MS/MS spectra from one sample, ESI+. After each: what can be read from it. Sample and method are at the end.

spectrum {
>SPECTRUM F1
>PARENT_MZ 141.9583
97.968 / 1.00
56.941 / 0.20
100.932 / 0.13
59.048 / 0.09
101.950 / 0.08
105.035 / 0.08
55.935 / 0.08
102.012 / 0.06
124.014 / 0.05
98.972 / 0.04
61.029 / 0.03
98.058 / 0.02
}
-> Likely inorganic or metal-containing ion. Eluted at 0.1 min.

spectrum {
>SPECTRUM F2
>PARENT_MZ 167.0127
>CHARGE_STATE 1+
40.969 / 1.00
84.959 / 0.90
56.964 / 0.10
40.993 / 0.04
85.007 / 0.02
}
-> Likely inorganic or metal-containing ion. Eluted at 0.1 min.

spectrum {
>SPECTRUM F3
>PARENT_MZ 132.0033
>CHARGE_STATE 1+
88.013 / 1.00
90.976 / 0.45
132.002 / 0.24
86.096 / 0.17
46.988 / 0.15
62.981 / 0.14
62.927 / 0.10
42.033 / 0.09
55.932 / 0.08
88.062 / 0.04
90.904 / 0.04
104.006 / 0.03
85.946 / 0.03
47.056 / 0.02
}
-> Probably not a sample metabolite as such: salt cluster ion, C3H4NO2Na2+. This scan alone may not settle the call. Eluted at 0.2 min.

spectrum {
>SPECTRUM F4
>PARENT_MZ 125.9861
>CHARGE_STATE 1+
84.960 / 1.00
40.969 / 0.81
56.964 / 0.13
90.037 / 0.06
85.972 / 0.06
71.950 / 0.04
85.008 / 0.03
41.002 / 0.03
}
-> Likely inorganic or metal-containing ion. Eluted at 0.4 min.

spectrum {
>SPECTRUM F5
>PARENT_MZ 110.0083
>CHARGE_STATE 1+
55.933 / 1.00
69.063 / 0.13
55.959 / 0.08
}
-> Likely inorganic or metal-containing ion. This scan alone may not settle the call. Eluted at 0.4 min.

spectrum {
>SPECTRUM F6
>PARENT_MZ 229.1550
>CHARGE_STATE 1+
229.155 / 1.00 = C11H21N2O3+ (precursor)
142.086 / 0.63 = C7H12NO2+
70.065 / 0.46 = C4H8N+
60.081 / 0.19 = C3H10N+
124.074 / 0.13 = C7H10NO+
114.054 / 0.08 = C5H8NO2+
68.049 / 0.04 = C4H6N+
71.047 / 0.04
58.064 / 0.03 = C3H8N+
98.058 / 0.02
54.034 / 0.02
67.997 / 0.02
142.146 / 0.01
}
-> Tentatively Tmap, CC(C(=O)N1CCCC1C(=O)[O-])[N+](C)(C)C (C11H21N2O3, [M]+). Class: Carboxylic acids and derivatives. Eluted at 0.5 min.
Chance of each structure for C11H20N2O3 [M]+: Tmap, CC(C(=O)N1CCCC1C(=O)[O-])[N+](C)(C)C: 0.70; other: 0.30

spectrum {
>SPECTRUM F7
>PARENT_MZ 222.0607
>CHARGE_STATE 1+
69.033 / 1.00 = C4H5O+
222.060 / 0.94 = C7H12NO7+ (precursor)
187.022 / 0.92
113.023 / 0.83 = C5H5O3+
159.065 / 0.83
169.014 / 0.65 = C7H5O5+
143.035 / 0.60 = C6H7O4+
123.005 / 0.52
205.053 / 0.31
181.022 / 0.30
70.063 / 0.30
69.056 / 0.16
169.167 / 0.16
159.109 / 0.09
123.029 / 0.09 = C3H7O5+
113.055 / 0.06
159.134 / 0.05
187.096 / 0.04
169.054 / 0.04
113.077 / 0.04
187.111 / 0.03
143.079 / 0.03
}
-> Tentative composition C7H12NO7+. This scan alone may not settle the call. Eluted at 0.6 min.

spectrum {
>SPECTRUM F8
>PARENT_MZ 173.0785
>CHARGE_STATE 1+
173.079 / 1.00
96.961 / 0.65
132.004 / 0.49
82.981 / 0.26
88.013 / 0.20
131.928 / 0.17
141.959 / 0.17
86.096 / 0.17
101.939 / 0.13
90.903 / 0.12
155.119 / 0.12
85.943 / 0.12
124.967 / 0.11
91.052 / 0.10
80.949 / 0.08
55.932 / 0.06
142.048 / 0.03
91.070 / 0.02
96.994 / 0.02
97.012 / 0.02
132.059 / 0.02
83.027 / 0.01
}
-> Likely inorganic or metal-containing ion. This scan alone may not settle the call. Eluted at 0.6 min.

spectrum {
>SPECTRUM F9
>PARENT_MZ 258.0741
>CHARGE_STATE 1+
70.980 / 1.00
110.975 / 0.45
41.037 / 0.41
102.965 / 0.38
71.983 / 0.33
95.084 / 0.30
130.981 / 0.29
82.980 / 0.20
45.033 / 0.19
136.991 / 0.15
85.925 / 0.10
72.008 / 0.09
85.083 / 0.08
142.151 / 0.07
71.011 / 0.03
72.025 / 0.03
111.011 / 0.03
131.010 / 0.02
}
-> Tentative composition C9H17KNO5+. Another ion of the same compound would help confirm this. Some main peaks are unassigned, so the spectrum may be mixed. Eluted at 0.6 min.

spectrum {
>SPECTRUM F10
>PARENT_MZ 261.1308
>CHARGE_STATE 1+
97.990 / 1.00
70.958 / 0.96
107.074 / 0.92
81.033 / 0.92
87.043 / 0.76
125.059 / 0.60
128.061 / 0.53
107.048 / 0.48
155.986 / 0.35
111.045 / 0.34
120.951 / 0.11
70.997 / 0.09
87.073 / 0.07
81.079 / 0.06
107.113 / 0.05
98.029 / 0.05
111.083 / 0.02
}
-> Tentative composition C10H22NaO6+. Another ion of the same compound would help confirm this. Eluted at 0.7 min.

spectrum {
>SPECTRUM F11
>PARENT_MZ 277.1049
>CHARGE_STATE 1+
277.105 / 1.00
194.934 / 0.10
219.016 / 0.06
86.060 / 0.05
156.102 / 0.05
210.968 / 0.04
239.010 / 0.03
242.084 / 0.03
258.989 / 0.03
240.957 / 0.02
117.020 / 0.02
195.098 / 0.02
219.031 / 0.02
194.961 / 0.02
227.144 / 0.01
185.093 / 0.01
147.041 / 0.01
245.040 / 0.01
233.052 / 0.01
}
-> Tentative composition C10H22KO6+. Another ion of the same compound would help confirm this. Eluted at 0.7 min.

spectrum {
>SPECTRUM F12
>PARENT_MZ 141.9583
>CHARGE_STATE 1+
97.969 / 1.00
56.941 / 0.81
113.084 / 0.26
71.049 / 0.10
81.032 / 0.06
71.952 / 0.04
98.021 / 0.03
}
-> Likely inorganic or metal-containing ion. This scan alone may not settle the call. Eluted at 0.7 min.

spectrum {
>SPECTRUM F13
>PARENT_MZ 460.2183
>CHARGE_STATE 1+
171.080 / 1.00 = C12H11O+
161.095 / 0.60 = C11H13O+
189.091 / 0.49 = C12H13O2+
109.065 / 0.32 = C7H9O+
143.085 / 0.31 = C11H11+
133.100 / 0.28 = C10H13+
219.101 / 0.24 = C13H15O3+
145.101 / 0.22 = C11H13+
199.111 / 0.16 = C14H15O+
245.117 / 0.15 = C15H17O3+
101.023 / 0.13 = C4H5O3+
171.115 / 0.13
163.111 / 0.11 = C11H15O+
81.069 / 0.08 = C6H9+
173.095 / 0.07 = C12H13O+
57.033 / 0.07 = C3H5O+
147.080 / 0.07 = C10H11O+
128.062 / 0.07
93.069 / 0.07 = C7H9+
135.081 / 0.06 = C9H11O+
73.028 / 0.06 = C3H5O2+
157.100 / 0.06 = C12H13+
227.107 / 0.06 = C15H15O2+
263.126 / 0.06 = C15H19O4+
119.084 / 0.05 = C9H11+
83.013 / 0.05 = C4H3O2+
219.134 / 0.05
107.048 / 0.05 = C7H7O+
}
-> Likely formula C21H30O10 ([M+NH4]+, ion C21H34NO10+). Eluted at 0.9 min.

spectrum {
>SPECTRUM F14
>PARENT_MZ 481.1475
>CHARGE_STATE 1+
43.017 / 1.00 = C2H3O+
161.094 / 0.72 = C11H13O+
171.080 / 0.43 = C12H11O+
231.093 / 0.39
143.002 / 0.28
92.044 / 0.18
375.818 / 0.12
45.070 / 0.09 = C3H9+
231.126 / 0.04
422.197 / 0.03
43.054 / 0.02
}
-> Likely formula C21H30O10 ([M+K]+, ion C21H30KO10+). Another ion of the same compound would help confirm this. Eluted at 0.9 min.

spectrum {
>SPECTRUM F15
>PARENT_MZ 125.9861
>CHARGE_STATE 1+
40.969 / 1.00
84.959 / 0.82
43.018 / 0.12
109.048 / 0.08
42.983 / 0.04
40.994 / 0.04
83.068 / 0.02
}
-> Likely inorganic or metal-containing ion. Eluted at 1.0 min.

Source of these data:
Organism: Thapsia garganica
Preparation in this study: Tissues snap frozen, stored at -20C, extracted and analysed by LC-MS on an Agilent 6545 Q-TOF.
Project: Thapsia Chemical Defense
Tags: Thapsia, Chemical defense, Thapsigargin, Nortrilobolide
